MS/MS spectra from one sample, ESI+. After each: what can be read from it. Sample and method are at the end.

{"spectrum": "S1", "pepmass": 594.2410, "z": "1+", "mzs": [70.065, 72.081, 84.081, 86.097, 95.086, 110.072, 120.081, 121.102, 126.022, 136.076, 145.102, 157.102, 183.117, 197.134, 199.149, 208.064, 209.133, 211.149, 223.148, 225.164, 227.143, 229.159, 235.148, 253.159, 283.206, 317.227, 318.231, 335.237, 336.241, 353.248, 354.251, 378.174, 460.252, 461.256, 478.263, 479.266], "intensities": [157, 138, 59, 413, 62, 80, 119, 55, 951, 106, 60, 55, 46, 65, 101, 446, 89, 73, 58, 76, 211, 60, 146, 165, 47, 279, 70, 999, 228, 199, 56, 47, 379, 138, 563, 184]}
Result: Likely formula C26H43NO10S2 ([M+H]+, ion C26H44NO10S2+). Likely class: Steroids and steroid derivatives. Elutes at 178 s.
Peaks: 70.065 C4H8N+; 72.081 C4H10N+; 84.081 C5H10N+; 86.097 C5H12N+; 95.086 C7H11+; 120.081 C8H10N+; 121.102 C9H13+; 126.022 C2H8NO3S+; 136.076 C8H10NO+; 145.102 C11H13+; 157.102 C12H13+; 183.117 C14H15+; 197.134 C15H17+; 199.149 C15H19+; 208.064 C7H14NO4S+; 209.133 C16H17+; 211.149 C16H19+; 223.148 C17H19+; 225.164 C17H21+; 227.143 C16H19O+; 229.159 C16H21O+; 235.148 C18H19+; 253.159 C18H21O+; 283.206 C20H27O+; 317.227 C24H29+; 335.237 C24H31O+; 353.248 C24H33O2+; 378.174 C20H28NO4S+

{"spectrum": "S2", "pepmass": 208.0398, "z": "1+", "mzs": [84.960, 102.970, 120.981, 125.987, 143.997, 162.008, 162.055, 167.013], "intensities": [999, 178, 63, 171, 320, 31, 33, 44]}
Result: Likely calcium adduct ion: CaC7H10N3O2+. Elutes at 173 s.

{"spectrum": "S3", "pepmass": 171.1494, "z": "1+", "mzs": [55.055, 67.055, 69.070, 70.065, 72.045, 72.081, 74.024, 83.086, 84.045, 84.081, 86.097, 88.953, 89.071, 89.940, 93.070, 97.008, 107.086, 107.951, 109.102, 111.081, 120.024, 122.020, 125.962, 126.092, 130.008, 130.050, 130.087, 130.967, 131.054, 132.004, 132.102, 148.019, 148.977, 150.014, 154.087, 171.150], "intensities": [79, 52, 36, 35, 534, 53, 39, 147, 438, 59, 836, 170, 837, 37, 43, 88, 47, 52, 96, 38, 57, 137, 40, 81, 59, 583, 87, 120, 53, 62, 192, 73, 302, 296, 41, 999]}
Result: Likely formula C9H18N2O ([M+H]+, ion C9H19N2O+). A better scan would help confirm this. Elutes at 174 s.
Peaks: 55.055 C4H7+; 67.055 C5H7+; 69.070 C5H9+; 70.065 C4H8N+; 72.045 C3H6NO+ (C6H13N lost); 72.081 C4H10N+ (C5H9NO lost); 83.086 C6H11+ (C3H8N2O lost); 84.045 C4H6NO+ (C5H13N lost); 84.081 C5H10N+ (C4H9NO lost); 86.097 C5H12N+ (C4H7NO lost); 89.071 C3H9N2O+ (C6H10 lost); 93.070 C7H9+ (C2H10N2O lost); 107.086 C8H11+ (CH8N2O lost); 109.102 C8H13+ (CH6N2O lost); 111.081 C7H11O+ (C2H8N2 lost); 126.092 C7H12NO+ (C2H7N lost); 171.150 precursor

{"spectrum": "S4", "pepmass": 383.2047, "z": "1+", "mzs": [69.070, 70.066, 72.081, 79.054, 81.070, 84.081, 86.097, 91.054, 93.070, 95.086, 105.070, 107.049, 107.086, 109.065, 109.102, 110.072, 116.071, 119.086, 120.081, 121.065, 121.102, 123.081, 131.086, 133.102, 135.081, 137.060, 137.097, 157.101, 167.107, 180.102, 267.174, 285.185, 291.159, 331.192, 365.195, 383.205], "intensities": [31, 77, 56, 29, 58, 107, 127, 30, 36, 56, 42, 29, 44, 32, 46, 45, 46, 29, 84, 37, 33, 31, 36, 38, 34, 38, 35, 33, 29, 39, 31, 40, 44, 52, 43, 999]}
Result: Mass differences fit H2O to 365.195. Formula candidates: C16H27N6O5+, score 0.90. If right, neutral C16H26N6O5, [M+H]+. If C16H27N6O5+: assigned ions: 365.195 C16H25N6O4+, 180.102 C10H14NO2+, 167.107 C10H15O2+, 157.101 C12H13+, 137.097 C9H13O+, 137.060 C8H9O2+, 135.081 C9H11O+, 133.102 C10H13+, 131.086 C10H11+, 123.081 C8H11O+, 121.102 C9H13+, 121.065 C8H9O+, 120.081 C8H10N+, 119.086 C9H11+, 116.071 C5H10NO2+, 110.072 C5H8N3+, 109.102 C8H13+, 109.065 C7H9O+, 107.086 C8H11+, 107.049 C7H7O+, 105.070 C8H9+, 95.086 C7H11+, 93.070 C7H9+, 91.054 C7H7+, 86.097 C5H12N+, 84.081 C5H10N+, 81.070 C6H9+, 79.054 C6H7+, 72.081 C4H10N+, 70.066 C4H8N+, 69.070 C5H9+. Elutes at 173 s.

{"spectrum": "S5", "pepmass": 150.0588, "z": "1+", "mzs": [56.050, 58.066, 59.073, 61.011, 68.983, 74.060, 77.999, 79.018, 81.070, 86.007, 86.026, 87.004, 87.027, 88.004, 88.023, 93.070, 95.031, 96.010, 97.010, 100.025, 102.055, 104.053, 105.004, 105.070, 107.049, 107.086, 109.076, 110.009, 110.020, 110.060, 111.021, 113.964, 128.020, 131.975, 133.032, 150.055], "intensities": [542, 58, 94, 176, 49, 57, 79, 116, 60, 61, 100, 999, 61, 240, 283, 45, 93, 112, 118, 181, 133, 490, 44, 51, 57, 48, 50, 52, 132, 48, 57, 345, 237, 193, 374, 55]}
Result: Composition C5H12NO2S+; not identified further. Much of the strong signal is not assigned to this ion. Elutes at 175 s.

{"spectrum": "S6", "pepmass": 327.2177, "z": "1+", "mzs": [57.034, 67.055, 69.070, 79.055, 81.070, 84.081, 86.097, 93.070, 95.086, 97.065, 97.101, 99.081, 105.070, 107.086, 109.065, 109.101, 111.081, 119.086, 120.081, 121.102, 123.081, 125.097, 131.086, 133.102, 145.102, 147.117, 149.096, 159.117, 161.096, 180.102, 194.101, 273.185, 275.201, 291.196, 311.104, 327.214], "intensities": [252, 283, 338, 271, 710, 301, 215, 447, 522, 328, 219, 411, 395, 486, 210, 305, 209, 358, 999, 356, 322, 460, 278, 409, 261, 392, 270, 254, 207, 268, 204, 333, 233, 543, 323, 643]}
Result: Mass differences fit 2 H2O to 291.196, 3 H2O to 273.185. Small ions: 149.096 C10H13O+, 147.117 C11H15+, 133.102 C10H13+, 125.097 C8H13O+, 123.081 C8H11O+, 121.102 C9H13+, 120.081 C8H10N+, 119.086 C9H11+, 111.081 C7H11O+, 109.101 C8H13+, 109.065 C7H9O+, 107.086 C8H11+, 105.070 C8H9+, 99.081 C6H11O+, 97.101 C7H13+, 97.065 C6H9O+, 95.086 C7H11+, 93.070 C7H9+, 86.097 C5H12N+, 84.081 C5H10N+, 81.070 C6H9+, 79.055 C6H7+, 69.070 C5H9+, 67.055 C5H7+, 57.034 C3H5O+. Elutes at 179 s.

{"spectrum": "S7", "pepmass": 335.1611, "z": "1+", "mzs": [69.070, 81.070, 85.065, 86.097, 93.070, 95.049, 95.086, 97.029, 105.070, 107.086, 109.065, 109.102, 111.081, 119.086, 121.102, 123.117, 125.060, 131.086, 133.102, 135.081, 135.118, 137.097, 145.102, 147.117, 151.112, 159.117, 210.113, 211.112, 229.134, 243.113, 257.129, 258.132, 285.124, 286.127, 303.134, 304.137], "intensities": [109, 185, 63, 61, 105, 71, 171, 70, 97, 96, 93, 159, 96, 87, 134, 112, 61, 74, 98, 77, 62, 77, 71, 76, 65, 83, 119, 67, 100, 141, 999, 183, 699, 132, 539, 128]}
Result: Likely formula C17H22N2O5 ([M+H]+, ion C17H23N2O5+). Elutes at 180 s.
Peaks: 69.070 C5H9+; 81.070 C6H9+; 85.065 C5H9O+; 86.097 C5H12N+; 93.070 C7H9+; 95.049 C6H7O+; 95.086 C7H11+; 97.029 C5H5O2+; 105.070 C8H9+; 107.086 C8H11+; 109.065 C7H9O+; 109.102 C8H13+; 111.081 C7H11O+; 119.086 C9H11+; 121.102 C9H13+; 123.117 C9H15+; 125.060 C7H9O2+; 131.086 C10H11+; 133.102 C10H13+; 135.081 C9H11O+; 135.118 C10H15+; 137.097 C9H13O+; 145.102 C11H13+; 147.117 C11H15+; 151.112 C10H15O+; 159.117 C12H15+; 210.113 C11H16NO3+; 211.112 C15H15O+; 229.134 C14H17N2O+; 243.113 C14H15N2O2+ (C3H8O3 lost); 257.129 C15H17N2O2+ (C2H6O3 lost); 285.124 C16H17N2O3+ (CH6O2 lost); 303.134 C16H19N2O4+ (CH4O lost)

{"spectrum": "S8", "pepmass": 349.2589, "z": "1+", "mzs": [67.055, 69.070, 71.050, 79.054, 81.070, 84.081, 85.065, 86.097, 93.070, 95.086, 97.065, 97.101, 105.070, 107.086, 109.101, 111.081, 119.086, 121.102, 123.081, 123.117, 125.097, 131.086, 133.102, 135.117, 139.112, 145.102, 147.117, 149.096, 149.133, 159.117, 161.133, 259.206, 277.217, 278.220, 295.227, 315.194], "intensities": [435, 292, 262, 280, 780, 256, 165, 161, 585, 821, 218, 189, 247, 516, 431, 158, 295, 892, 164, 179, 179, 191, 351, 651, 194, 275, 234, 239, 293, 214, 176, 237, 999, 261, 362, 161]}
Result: Mass differences fit 3 H2O to 295.227. Small ions: 149.133 C11H17+, 149.096 C10H13O+, 147.117 C11H15+, 145.102 C11H13+, 139.112 C9H15O+, 135.117 C10H15+, 133.102 C10H13+, 131.086 C10H11+, 125.097 C8H13O+, 123.117 C9H15+, 123.081 C8H11O+, 121.102 C9H13+, 119.086 C9H11+, 111.081 C7H11O+, 109.101 C8H13+, 107.086 C8H11+, 105.070 C8H9+, 97.101 C7H13+, 97.065 C6H9O+, 95.086 C7H11+, 93.070 C7H9+, 86.097 C5H12N+, 85.065 C5H9O+, 84.081 C5H10N+, 81.070 C6H9+, 79.054 C6H7+, 71.050 C4H7O+, 69.070 C5H9+, 67.055 C5H7+. Elutes at 179 s.

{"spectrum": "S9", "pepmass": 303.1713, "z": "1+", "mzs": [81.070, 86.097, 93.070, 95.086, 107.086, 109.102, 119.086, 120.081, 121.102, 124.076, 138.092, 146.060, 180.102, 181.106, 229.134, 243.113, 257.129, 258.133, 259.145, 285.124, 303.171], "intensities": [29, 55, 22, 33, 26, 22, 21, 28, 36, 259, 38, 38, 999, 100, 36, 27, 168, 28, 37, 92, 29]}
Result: Best ion formula, uncertain: C17H23N2O3+. Elutes at 179 s.
Peaks: 86.097 C5H12N+; 124.076 C7H10NO+; 180.102 C10H14NO2+; 257.129 C15H17N2O2+ (C2H6O lost); 303.171 precursor

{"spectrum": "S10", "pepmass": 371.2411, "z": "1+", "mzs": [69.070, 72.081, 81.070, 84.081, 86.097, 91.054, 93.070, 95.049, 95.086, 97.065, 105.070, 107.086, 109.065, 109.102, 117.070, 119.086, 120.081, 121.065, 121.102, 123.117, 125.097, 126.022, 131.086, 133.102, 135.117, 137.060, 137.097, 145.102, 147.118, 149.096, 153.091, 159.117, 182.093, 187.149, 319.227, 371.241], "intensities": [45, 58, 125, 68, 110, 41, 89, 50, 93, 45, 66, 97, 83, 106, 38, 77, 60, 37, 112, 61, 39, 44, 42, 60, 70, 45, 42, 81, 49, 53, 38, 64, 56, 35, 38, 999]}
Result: Small ions: 159.117 C12H15+, 149.096 C10H13O+, 147.118 C11H15+, 145.102 C11H13+, 137.097 C9H13O+, 137.060 C8H9O2+, 135.117 C10H15+, 133.102 C10H13+, 131.086 C10H11+, 125.097 C8H13O+, 123.117 C9H15+, 121.102 C9H13+, 121.065 C8H9O+, 120.081 C8H10N+, 119.086 C9H11+, 117.070 C9H9+, 109.102 C8H13+, 109.065 C7H9O+, 107.086 C8H11+, 105.070 C8H9+, 97.065 C6H9O+, 95.086 C7H11+, 95.049 C6H7O+, 93.070 C7H9+, 91.054 C7H7+, 86.097 C5H12N+, 84.081 C5H10N+, 81.070 C6H9+, 72.081 C4H10N+, 69.070 C5H9+. Elutes at 178 s.

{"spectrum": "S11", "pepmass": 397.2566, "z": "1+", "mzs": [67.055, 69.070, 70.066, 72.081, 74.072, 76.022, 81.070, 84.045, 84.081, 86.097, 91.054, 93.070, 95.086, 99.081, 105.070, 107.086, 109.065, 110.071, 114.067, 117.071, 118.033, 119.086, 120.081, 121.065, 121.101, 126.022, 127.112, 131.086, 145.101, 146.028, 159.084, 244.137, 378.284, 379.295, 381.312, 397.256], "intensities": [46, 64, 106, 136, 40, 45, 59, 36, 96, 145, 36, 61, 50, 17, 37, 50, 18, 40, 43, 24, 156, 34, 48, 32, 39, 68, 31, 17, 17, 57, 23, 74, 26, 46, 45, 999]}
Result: Small ions: 145.101 C11H13+, 131.086 C10H11+, 127.112 C8H15O+, 121.101 C9H13+, 121.065 C8H9O+, 120.081 C8H10N+, 119.086 C9H11+, 117.071 C9H9+, 114.067 C4H8N3O+, 110.071 C5H8N3+, 109.065 C7H9O+, 107.086 C8H11+, 105.070 C8H9+, 99.081 C6H11O+, 95.086 C7H11+, 93.070 C7H9+, 91.054 C7H7+, 86.097 C5H12N+, 84.081 C5H10N+, 84.045 C4H6NO+, 81.070 C6H9+, 74.072 C2H8N3+, 72.081 C4H10N+, 70.066 C4H8N+, 69.070 C5H9+, 67.055 C5H7+. Elutes at 174 s.

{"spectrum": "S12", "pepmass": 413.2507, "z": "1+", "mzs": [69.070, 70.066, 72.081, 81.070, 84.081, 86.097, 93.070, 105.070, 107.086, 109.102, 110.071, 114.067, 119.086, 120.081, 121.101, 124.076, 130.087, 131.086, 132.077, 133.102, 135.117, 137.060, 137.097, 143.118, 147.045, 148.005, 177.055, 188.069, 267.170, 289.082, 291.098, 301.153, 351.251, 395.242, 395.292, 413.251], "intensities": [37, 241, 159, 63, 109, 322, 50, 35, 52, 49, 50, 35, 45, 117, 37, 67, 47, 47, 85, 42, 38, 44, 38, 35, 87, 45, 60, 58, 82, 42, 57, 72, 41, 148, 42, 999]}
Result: Mass differences fit H2O to 395.242. Formula candidates: C18H33N6O5+, score 0.61. If right, neutral C18H32N6O5, [M+H]+. If C18H33N6O5+: main product ions: 395.242 C18H31N6O4+, 351.251 C17H31N6O2+, 301.153 C12H21N4O5+, 177.055 C10H9O3+, 147.045 C9H7O2+, 143.118 C7H15N2O+, 137.097 C9H13O+, 137.060 C8H9O2+, 135.117 C10H15+, 133.102 C10H13+, 132.077 C4H10N3O2+, 131.086 C10H11+, 130.087 C6H12NO2+, 124.076 C7H10NO+, 121.101 C9H13+, 120.081 C8H10N+, 119.086 C9H11+, 114.067 C4H8N3O+, 110.071 C5H8N3+, 109.102 C8H13+, 107.086 C8H11+, 105.070 C8H9+, 93.070 C7H9+, 86.097 C5H12N+, 84.081 C5H10N+, 81.070 C6H9+, 72.081 C4H10N+, 70.066 C4H8N+, 69.070 C5H9+. Elutes at 174 s.

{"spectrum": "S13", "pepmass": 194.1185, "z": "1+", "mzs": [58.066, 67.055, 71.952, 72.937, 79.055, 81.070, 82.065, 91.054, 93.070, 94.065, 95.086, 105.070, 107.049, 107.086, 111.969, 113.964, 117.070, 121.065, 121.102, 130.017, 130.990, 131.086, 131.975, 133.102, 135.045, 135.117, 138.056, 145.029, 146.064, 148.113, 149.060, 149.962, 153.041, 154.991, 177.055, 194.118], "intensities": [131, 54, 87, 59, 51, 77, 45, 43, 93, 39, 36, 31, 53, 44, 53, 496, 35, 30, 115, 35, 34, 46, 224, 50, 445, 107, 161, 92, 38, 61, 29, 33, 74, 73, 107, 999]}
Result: Likely formula C11H15NO2 ([M+H]+, ion C11H16NO2+). A better scan would help confirm this. Elutes at 179 s.
Peaks: 58.066 C3H8N+; 67.055 C5H7+; 79.055 C6H7+; 81.070 C6H9+; 82.065 C5H8N+; 91.054 C7H7+; 93.070 C7H9+; 94.065 C6H8N+; 95.086 C7H11+ (C4H5NO2 lost); 105.070 C8H9+ (C3H7NO2 lost); 107.049 C7H7O+ (C4H9NO lost); 107.086 C8H11+ (C3H5NO2 lost); 117.070 C9H9+ (C2H7NO2 lost); 121.065 C8H9O+ (C3H7NO lost); 121.102 C9H13+ (C2H3NO2 lost); 131.086 C10H11+ (CH5NO2 lost); 133.102 C10H13+ (CH3NO2 lost); 135.045 C8H7O2+ (C3H9N lost); 135.117 C10H15+ (CHNO2 lost); 138.056 C7H8NO2+ (C4H8 lost); 148.113 C10H14N+ (CH2O2 lost); 149.060 C9H9O2+ (C2H7N lost); 194.118 precursor

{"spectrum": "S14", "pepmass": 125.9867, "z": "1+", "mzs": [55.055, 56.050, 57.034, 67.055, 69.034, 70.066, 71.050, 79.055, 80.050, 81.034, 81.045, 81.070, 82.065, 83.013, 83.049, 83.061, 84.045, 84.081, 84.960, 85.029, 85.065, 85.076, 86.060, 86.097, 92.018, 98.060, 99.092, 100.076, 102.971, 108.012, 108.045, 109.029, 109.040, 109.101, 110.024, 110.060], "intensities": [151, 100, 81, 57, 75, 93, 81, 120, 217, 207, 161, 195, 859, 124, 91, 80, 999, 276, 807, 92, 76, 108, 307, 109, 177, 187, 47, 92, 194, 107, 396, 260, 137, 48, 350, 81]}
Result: Not annotated. Elutes at 175 s.

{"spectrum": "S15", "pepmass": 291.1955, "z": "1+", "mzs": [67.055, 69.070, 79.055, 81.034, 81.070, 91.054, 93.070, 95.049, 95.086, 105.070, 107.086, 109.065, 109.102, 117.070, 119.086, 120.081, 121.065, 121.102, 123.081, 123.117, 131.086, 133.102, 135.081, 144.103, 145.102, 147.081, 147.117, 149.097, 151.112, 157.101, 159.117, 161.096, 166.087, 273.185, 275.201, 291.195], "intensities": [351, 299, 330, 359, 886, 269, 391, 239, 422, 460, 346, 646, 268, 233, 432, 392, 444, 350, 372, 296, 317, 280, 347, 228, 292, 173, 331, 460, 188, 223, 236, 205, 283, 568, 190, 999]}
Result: Mass differences fit H2O to 273.185. Small ions: 159.117 C12H15+, 157.101 C12H13+, 151.112 C10H15O+, 149.097 C10H13O+, 147.117 C11H15+, 145.102 C11H13+, 135.081 C9H11O+, 133.102 C10H13+, 131.086 C10H11+, 123.117 C9H15+, 123.081 C8H11O+, 121.102 C9H13+, 121.065 C8H9O+, 119.086 C9H11+, 117.070 C9H9+, 109.102 C8H13+, 109.065 C7H9O+, 107.086 C8H11+, 105.070 C8H9+, 95.086 C7H11+, 95.049 C6H7O+, 93.070 C7H9+, 91.054 C7H7+, 81.070 C6H9+, 81.034 C5H5O+, 79.055 C6H7+, 69.070 C5H9+, 67.055 C5H7+. Elutes at 176 s.

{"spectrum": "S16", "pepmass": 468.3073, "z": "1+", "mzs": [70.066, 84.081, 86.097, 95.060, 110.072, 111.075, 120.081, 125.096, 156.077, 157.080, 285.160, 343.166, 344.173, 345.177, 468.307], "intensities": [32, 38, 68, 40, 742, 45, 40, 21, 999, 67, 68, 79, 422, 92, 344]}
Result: Likely formula C24H41N3O6 ([M+H]+, ion C24H42N3O6+). A better scan would help confirm this. Elutes at 179 s.
Peaks: 86.097 C5H12N+; 110.072 C5H8N3+; 156.077 C6H10N3O2+; 468.307 precursor

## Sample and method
Species: Mus musculus
Instrument: Q-Exactive
Genotype: Apoe knockout
Material: feces
Project: ApoEKO IHC mousegut
Accession: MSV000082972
